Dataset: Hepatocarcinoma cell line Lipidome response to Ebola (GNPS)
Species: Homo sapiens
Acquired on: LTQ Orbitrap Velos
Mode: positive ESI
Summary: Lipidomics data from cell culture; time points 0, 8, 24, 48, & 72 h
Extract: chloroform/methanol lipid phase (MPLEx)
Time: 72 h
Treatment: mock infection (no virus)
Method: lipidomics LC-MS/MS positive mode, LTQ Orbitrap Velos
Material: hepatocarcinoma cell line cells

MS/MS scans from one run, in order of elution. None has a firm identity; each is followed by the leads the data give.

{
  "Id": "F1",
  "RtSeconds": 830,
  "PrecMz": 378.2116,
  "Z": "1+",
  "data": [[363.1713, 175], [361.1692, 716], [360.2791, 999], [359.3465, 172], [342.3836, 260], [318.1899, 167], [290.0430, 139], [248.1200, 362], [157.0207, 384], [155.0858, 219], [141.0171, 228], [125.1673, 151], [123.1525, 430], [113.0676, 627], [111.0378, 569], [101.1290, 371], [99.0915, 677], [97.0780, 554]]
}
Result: Small ions: 155.0858 C12H11+, 99.0915 C5H11N2+.

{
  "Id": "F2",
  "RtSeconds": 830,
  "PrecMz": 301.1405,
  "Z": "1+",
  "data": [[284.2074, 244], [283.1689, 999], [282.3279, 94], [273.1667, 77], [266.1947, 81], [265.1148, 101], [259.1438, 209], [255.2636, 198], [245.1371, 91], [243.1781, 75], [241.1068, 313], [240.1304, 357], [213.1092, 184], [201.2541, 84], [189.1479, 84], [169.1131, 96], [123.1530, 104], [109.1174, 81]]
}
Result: Best ion formula, uncertain: C16H22NaO4+. A better scan would help confirm this. Much of the strong signal is not assigned to this ion.

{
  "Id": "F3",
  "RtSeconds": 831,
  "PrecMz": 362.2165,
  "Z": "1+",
  "data": [[149.1337, 253], [131.0711, 270, "C6H11O3+"], [123.0804, 386, "C8H11O+"], [121.1003, 275, "C9H13+"], [119.0855, 500, "C9H11+"], [115.0754, 503, "C6H11O2+"], [113.0599, 560, "C6H9O2+"], [111.0802, 227, "C7H11O+"], [109.1010, 295, "C8H13+"], [109.0641, 252, "C7H9O+"], [107.0856, 357, "C8H11+"], [105.0701, 273, "C8H9+"], [101.0599, 427, "C5H9O2+"], [99.0439, 999, "C5H7O2+"], [97.0646, 666, "C6H9O+"], [95.0852, 564, "C7H11+"], [93.0697, 501, "C7H9+"], [91.0541, 321, "C7H7+"]]
}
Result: Likely formula C17H28O7 ([M+NH4]+, ion C17H32NO7+). (p = 0.75)

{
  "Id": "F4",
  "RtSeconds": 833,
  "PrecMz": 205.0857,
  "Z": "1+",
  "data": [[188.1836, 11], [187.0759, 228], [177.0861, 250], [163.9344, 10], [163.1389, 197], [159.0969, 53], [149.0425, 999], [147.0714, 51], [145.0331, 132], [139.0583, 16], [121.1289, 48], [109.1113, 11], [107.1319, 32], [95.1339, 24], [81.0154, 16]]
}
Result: Best ion formula, uncertain: C12H13O3+. A better scan would help confirm this. Much of the strong signal is not assigned to this ion.

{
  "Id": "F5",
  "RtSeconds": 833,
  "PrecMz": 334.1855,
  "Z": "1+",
  "data": [[316.2199, 430], [316.1915, 757], [309.3608, 279], [242.0130, 325], [169.0850, 444, "C9H13O3+"], [157.0865, 323, "C8H13O3+"], [131.0706, 589, "C6H11O3+"], [123.0803, 576, "C8H11O+"], [120.0892, 374], [119.0855, 492, "C9H11+"], [115.0756, 736, "C6H11O2+"], [113.0594, 660, "C6H9O2+"], [111.0790, 309], [109.0646, 460, "C7H9O+"], [101.0593, 504, "C5H9O2+"], [99.0438, 600, "C5H7O2+"], [97.0647, 999, "C6H9O+"], [95.0854, 410, "C7H11+"]]
}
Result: Best ion formula, uncertain: C15H28NO7+. The call may need more than this one scan. (p = 0.79)

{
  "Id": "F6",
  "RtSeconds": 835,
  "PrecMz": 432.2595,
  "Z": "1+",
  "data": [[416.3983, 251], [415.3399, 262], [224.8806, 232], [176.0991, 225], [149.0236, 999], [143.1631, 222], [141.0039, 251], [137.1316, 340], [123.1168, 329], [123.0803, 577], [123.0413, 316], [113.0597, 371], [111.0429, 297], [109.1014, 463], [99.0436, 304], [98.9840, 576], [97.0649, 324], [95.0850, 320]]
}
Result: Small ions: 123.1168 C9H15+, 123.0803 C8H11O+, 113.0597 C6H9O2+, 109.1014 C8H13+, 97.0649 C6H9O+, 95.0850 C7H11+.

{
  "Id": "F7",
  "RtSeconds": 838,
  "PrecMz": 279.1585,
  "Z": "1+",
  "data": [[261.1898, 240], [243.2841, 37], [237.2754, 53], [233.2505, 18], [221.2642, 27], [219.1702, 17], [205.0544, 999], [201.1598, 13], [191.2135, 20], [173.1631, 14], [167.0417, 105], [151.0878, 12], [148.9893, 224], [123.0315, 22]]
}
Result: Composition C16H23O4+; not identified further. A better scan would help confirm this. Much of the strong signal is not assigned to this ion.

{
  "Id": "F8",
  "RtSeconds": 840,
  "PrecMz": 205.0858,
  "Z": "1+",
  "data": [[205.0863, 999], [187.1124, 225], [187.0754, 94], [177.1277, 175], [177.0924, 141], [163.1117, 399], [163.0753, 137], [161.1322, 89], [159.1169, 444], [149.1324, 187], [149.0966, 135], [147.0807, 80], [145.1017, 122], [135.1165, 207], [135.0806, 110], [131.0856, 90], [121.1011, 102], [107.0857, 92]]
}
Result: Best ion formula, uncertain: C12H13O3+. A better scan would help confirm this.

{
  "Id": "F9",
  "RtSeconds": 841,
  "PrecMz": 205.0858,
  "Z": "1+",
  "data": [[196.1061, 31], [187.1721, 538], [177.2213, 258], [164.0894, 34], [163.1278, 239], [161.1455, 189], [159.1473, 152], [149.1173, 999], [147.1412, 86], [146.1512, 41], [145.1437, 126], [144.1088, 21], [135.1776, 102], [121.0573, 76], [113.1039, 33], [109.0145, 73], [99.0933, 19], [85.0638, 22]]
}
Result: Best ion formula, uncertain: C12H13O3+. A better scan would help confirm this. Much of the strong signal is not assigned to this ion.

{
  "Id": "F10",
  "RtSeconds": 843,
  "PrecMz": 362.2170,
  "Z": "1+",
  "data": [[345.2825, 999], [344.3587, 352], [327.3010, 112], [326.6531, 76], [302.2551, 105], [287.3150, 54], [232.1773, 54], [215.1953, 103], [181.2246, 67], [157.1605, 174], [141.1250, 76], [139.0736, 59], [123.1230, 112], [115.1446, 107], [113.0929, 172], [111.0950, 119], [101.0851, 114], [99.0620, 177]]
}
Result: Composition C17H32NO7+; not identified further. A better scan would help confirm this. Much of the strong signal is not assigned to this ion.

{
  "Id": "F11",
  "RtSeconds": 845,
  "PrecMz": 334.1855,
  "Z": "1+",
  "data": [[316.2238, 470], [316.1903, 655], [276.1649, 311], [274.1812, 647], [215.1273, 476, "C11H19O4+"], [169.0860, 702, "C9H13O3+"], [131.0703, 301, "C6H11O3+"], [123.0800, 354, "C8H11O+"], [120.0893, 452], [119.0859, 693, "C9H11+"], [115.0752, 574, "C6H11O2+"], [113.0596, 645, "C6H9O2+"], [109.0649, 425, "C7H9O+"], [101.0599, 635, "C5H9O2+"], [99.0440, 825, "C5H7O2+"], [97.0645, 999, "C6H9O+"], [95.0854, 333, "C7H11+"], [91.0544, 298, "C7H7+"]]
}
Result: Best ion formula, uncertain: C15H28NO7+. The call may need more than this one scan. (p = 0.79)

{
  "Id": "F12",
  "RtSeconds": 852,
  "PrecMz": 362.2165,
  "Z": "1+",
  "data": [[322.7217, 113], [253.8052, 125], [157.0857, 229, "C8H13O3+"], [141.0502, 117], [131.0710, 159, "C6H11O3+"], [123.0805, 385, "C8H11O+"], [119.1112, 121], [119.0859, 394, "C9H11+"], [115.0755, 331, "C6H11O2+"], [113.0598, 387, "C6H9O2+"], [111.0804, 323, "C7H11O+"], [109.1017, 241, "C8H13+"], [101.0596, 384, "C5H9O2+"], [99.0440, 999, "C5H7O2+"], [97.0646, 648, "C6H9O+"], [95.0853, 213, "C7H11+"], [93.0700, 202, "C7H9+"], [91.9552, 103]]
}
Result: Best ion formula, uncertain: C17H32NO7+. (p = 0.59)

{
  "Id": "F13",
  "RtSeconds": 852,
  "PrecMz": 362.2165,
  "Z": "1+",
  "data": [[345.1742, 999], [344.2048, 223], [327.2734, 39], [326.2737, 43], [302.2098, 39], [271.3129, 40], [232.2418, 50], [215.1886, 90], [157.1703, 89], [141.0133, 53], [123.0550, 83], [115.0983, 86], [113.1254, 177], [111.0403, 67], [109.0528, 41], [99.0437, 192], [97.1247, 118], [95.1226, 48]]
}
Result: Composition C17H32NO7+; not identified further. A better scan would help confirm this. Much of the strong signal is not assigned to this ion.

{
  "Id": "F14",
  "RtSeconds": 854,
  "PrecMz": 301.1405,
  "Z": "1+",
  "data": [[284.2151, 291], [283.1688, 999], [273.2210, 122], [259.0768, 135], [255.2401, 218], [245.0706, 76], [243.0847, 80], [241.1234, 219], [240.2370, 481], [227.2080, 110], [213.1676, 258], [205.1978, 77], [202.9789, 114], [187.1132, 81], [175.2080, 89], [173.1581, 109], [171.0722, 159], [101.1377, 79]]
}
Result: Best ion formula, uncertain: C16H22NaO4+. Much of the strong signal is not assigned to this ion.

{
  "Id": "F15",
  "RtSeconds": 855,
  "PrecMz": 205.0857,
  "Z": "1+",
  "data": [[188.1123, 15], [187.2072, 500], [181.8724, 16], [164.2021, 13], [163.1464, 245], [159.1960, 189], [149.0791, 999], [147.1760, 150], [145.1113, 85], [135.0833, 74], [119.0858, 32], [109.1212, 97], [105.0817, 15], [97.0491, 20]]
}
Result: Best ion formula, uncertain: C12H13O3+. A better scan would help confirm this. Much of the strong signal is not assigned to this ion.

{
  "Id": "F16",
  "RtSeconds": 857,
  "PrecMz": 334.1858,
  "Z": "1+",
  "data": [[316.1800, 205], [281.9702, 220], [273.3343, 239], [215.1257, 258], [169.0864, 542, "C9H13O3+"], [131.0705, 271, "C6H11O3+"], [123.0809, 320, "C8H11O+"], [120.0886, 362], [119.0853, 536, "C9H11+"], [118.9089, 221], [115.0754, 770, "C6H11O2+"], [113.0595, 406, "C6H9O2+"], [109.0649, 453, "C7H9O+"], [102.9713, 237], [101.0593, 714, "C5H9O2+"], [99.0440, 624, "C5H7O2+"], [97.0647, 999, "C6H9O+"], [90.1116, 238]]
}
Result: Best ion formula, uncertain: C15H28NO7+. The call may need more than this one scan. (p = 0.75)

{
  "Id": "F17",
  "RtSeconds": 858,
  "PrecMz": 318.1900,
  "data": [[318.1877, 133, "C15H28NO6+ (precursor)"], [276.0076, 48], [169.0866, 51, "C9H13O3+"], [165.0911, 47, "C10H13O2+"], [157.0860, 587, "C8H13O3+"], [145.0496, 76, "C6H9O4+"], [141.0910, 85, "C8H13O2+"], [125.0593, 52, "C7H9O2+"], [123.0804, 82, "C8H11O+"], [115.0754, 438, "C6H11O2+"], [113.0599, 83, "C6H9O2+"], [111.0441, 42, "C6H7O2+"], [109.1013, 43, "C8H13+"], [109.0648, 56, "C7H9O+"], [101.0595, 144, "C5H9O2+"], [99.0439, 999, "C5H7O2+"], [97.0647, 446, "C6H9O+"], [95.0853, 80, "C7H11+"]]
}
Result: Likely formula C15H24O6 ([M+NH4]+, ion C15H28NO6+). (p = 0.87).
Structure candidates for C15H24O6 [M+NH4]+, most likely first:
0.11 CC=COC1C(C2COC(C)(C)O2)OC2OC(C)(C)OC21
0.89 other

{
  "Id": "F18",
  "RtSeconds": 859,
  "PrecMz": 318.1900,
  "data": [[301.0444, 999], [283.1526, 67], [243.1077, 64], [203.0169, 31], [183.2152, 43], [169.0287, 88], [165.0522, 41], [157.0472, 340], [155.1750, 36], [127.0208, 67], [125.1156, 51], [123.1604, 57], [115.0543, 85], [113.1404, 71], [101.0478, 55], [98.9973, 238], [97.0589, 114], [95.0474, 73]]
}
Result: Composition C15H28NO6+; not identified further. A better scan would help confirm this. Much of the strong signal is not assigned to this ion.

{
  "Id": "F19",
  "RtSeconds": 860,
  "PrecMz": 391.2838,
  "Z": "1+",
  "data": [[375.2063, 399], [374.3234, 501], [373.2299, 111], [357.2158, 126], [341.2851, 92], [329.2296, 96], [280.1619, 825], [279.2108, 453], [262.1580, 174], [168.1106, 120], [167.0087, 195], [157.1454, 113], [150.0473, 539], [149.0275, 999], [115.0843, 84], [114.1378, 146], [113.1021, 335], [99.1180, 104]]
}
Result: Best ion formula, uncertain: C24H39O4+. Much of the strong signal is not assigned to this ion.

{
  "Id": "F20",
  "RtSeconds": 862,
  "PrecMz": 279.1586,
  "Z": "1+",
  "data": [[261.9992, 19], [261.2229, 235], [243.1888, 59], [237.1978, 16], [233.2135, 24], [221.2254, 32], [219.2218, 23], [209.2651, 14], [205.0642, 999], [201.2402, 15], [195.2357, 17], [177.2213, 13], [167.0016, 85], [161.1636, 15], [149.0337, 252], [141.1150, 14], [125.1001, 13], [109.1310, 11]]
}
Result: Composition C16H23O4+; not identified further. A better scan would help confirm this. Much of the strong signal is not assigned to this ion.

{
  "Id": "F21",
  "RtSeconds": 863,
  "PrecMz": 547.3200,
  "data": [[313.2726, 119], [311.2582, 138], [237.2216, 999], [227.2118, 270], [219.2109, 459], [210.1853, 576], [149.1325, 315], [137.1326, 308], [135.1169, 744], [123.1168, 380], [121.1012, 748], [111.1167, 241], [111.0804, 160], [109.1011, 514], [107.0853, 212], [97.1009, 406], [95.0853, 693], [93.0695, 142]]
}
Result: Tentative formulas, best first: C26H47N2O10+ (score 0.19, explains 100%). Small ions: 149.1325 C11H17+, 137.1326 C10H17+, 135.1169 C10H15+, 123.1168 C9H15+, 121.1012 C9H13+, 111.1167 C8H15+, 111.0804 C7H11O+, 109.1011 C8H13+, 107.0853 C8H11+, 97.1009 C7H13+, 95.0853 C7H11+, 93.0695 C7H9+.

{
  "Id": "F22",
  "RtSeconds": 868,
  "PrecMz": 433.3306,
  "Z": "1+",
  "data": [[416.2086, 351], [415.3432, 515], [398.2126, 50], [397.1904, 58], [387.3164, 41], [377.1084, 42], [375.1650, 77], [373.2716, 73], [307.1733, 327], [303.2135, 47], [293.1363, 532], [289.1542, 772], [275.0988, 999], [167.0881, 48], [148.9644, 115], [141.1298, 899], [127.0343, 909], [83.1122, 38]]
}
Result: Best ion formula, uncertain: C27H45O4+. A better scan would help confirm this. Much of the strong signal is not assigned to this ion.

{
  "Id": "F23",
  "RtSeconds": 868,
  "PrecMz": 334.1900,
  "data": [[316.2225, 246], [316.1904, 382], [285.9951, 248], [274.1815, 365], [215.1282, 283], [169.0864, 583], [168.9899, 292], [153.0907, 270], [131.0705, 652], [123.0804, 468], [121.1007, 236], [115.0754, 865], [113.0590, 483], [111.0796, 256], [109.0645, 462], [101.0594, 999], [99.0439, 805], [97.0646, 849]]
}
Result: Small ions: 169.0864 C9H13O3+, 131.0705 C6H11O3+, 123.0804 C8H11O+, 121.1007 C9H13+, 115.0754 C6H11O2+, 109.0645 C7H9O+, 101.0594 C5H9O2+, 99.0439 C5H7O2+, 97.0646 C6H9O+.

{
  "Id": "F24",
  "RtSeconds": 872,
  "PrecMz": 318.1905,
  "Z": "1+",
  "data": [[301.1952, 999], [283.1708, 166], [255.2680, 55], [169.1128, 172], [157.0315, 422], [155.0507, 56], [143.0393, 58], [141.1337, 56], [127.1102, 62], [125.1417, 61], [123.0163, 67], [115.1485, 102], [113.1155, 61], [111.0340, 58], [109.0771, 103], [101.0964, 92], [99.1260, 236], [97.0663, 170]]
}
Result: Composition C15H28NO6+; not identified further. A better scan would help confirm this. Much of the strong signal is not assigned to this ion.

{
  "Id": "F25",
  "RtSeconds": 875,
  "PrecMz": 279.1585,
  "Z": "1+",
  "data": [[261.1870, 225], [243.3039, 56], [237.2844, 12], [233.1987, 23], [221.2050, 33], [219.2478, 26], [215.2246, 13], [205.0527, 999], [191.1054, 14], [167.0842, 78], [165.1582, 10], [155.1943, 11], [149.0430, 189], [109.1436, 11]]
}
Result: Composition C16H23O4+; not identified further. A better scan would help confirm this. Much of the strong signal is not assigned to this ion.
